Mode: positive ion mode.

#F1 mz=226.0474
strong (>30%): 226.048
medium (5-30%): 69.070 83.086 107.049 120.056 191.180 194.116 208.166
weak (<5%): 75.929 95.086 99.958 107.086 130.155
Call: Low-mass fragments fit 107.049 C7H7O+, 69.070 C5H9+. No confident formula. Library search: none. Observed at 1290 s.

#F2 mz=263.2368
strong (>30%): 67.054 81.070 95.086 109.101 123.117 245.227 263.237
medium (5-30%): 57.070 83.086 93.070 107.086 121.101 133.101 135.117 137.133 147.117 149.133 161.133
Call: The ion is C18H31O+. Class: Fatty Acyls. Estimated probability 1.00. Observed at 1170 s.
Fragment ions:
  m/z 57.070 C4H9+
  m/z 67.054 C5H7+ (loss of C13H24O)
  m/z 81.070 C6H9+ (loss of C12H22O)
  m/z 83.086 C6H11+ (loss of C12H20O)
  m/z 93.070 C7H9+ (loss of C11H22O)
  m/z 95.086 C7H11+ (loss of C11H20O)
  m/z 107.086 C8H11+ (loss of C10H20O)
  m/z 109.101 C8H13+ (loss of C10H18O)
  m/z 121.101 C9H13+ (loss of C9H18O)
  m/z 123.117 C9H15+ (loss of C9H16O)
  m/z 133.101 C10H13+ (loss of C8H18O)
  m/z 135.117 C10H15+ (loss of C8H16O)
  m/z 137.133 C10H17+ (loss of C8H14O)
  m/z 147.117 C11H15+ (loss of C7H16O)
  m/z 149.133 C11H17+ (loss of C7H14O)
  m/z 161.133 C12H17+ (loss of C6H14O)
  m/z 245.227 C18H29+ (loss of H2O)
  m/z 263.237 C18H31O+ precursor

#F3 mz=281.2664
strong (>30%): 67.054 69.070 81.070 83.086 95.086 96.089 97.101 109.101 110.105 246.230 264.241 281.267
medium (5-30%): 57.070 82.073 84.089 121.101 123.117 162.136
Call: The ion is C18H34NO+. Class: Fatty Acyls. What was isolated is the M+1 isotope of that ion. Estimated probability 0.98. Observed at 1157 s.

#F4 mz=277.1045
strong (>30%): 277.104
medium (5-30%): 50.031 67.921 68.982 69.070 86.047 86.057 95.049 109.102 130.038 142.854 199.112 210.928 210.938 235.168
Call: Ion formula probably C13H18NaO5+. A better scan would help confirm this. Observed at 1301 s.

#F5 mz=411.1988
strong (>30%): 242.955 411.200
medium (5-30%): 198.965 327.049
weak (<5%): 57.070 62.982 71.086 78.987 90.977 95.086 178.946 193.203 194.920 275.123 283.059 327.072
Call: Low-mass fragments fit 71.086 C5H11+, 57.070 C4H9+. No confident formula. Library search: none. Observed at 1314 s.

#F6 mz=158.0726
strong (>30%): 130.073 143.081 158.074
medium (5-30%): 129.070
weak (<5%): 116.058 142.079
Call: Low-mass fragments fit 129.070 C10H9+. No confident formula. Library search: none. Observed at 1126 s.

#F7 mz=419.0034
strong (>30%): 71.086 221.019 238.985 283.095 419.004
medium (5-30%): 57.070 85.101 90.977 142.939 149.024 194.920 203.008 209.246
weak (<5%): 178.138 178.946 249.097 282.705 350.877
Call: Low-mass fragments fit 85.101 C6H13+, 71.086 C5H11+, 57.070 C4H9+. Ranked ion formulas (unconfirmed): C12H17ClKN4O4S2+, score 0.37. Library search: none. Observed at 1395 s.

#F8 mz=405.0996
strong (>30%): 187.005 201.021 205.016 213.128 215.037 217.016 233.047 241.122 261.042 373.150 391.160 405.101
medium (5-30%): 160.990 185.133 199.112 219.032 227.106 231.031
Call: No confident formula. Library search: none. Observed at 1126 s.

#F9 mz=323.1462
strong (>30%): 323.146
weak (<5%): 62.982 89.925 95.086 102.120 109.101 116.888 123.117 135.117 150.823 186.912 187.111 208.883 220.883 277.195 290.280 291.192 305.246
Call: Ion formula probably C15H24NaO6+. The call may need more than this one scan. Observed at 1204 s.

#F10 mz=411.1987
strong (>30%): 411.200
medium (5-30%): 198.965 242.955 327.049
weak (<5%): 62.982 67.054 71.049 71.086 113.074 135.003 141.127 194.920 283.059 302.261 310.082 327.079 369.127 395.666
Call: Low-mass fragments fit 71.086 C5H11+, 67.054 C5H7+. No confident formula. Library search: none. Observed at 1292 s.

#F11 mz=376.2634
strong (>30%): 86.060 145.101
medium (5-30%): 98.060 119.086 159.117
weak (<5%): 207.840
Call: Ion formula probably C26H34NO+. Estimated probability 0.58. Observed at 1229 s.
Fragment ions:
  m/z 86.060 C4H8NO+
  m/z 98.060 C5H8NO+
  m/z 119.086 C9H11+
  m/z 145.101 C11H13+
  m/z 159.117 C12H15+

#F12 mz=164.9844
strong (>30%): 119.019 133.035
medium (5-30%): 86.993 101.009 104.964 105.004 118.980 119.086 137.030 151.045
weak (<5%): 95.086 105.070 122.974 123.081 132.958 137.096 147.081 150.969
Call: Precursor loses C2H4O2 to 104.964. No confident formula. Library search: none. Observed at 1217 s.

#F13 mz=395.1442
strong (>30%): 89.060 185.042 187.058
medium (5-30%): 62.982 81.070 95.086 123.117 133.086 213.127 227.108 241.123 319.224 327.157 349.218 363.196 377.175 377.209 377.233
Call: Low-mass fragments fit 133.086 C6H13O3+, 123.117 C9H15+, 95.086 C7H11+, 89.060 C4H9O2+, 81.070 C6H9+. Possible markers: 89.060 (polyethylene glycol unit). No confident formula. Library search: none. Observed at 1128 s.

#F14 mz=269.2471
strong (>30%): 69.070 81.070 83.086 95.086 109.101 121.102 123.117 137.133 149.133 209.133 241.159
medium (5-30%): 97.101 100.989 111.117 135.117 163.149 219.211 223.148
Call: Ion C17H33O2+, likely [M+H]+ of C17H32O2; structure open. Estimated probability 0.87. Observed at 1148 s.
Fragment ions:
  m/z 69.070 C5H9+
  m/z 81.070 C6H9+ (loss of C11H24O2)
  m/z 83.086 C6H11+ (loss of C11H22O2)
  m/z 95.086 C7H11+ (loss of C10H22O2)
  m/z 97.101 C7H13+ (loss of C10H20O2)
  m/z 109.101 C8H13+ (loss of C9H20O2)
  m/z 111.117 C8H15+ (loss of C9H18O2)
  m/z 121.102 C9H13+ (loss of C8H20O2)
  m/z 123.117 C9H15+ (loss of C8H18O2)
  m/z 135.117 C10H15+ (loss of C7H18O2)
  m/z 137.133 C10H17+ (loss of C7H16O2)
  m/z 219.211 C16H27+ (loss of CH6O2)

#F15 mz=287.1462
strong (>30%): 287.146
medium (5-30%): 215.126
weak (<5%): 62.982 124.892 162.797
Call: Ion C12H24NaO6+, likely [M+Na]+ of C12H24O6; structure open. Estimated probability 0.76. Observed at 1259 s.
Fragment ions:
  m/z 215.126 C9H20NaO4+ (loss of C3H4O2)
  m/z 287.146 C12H24NaO6+ precursor

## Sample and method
Instrument: Q Exactive HF
Preparation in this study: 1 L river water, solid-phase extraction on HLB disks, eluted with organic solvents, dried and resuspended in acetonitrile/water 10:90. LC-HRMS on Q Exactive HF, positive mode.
This injection: setting: river, Luxembourg monitoring; material: river surface water; extract: solid-phase extraction (HLB disk), acetonitrile/water 10:90; method: LC-HRMS Q Exactive HF, positive mode
Dataset: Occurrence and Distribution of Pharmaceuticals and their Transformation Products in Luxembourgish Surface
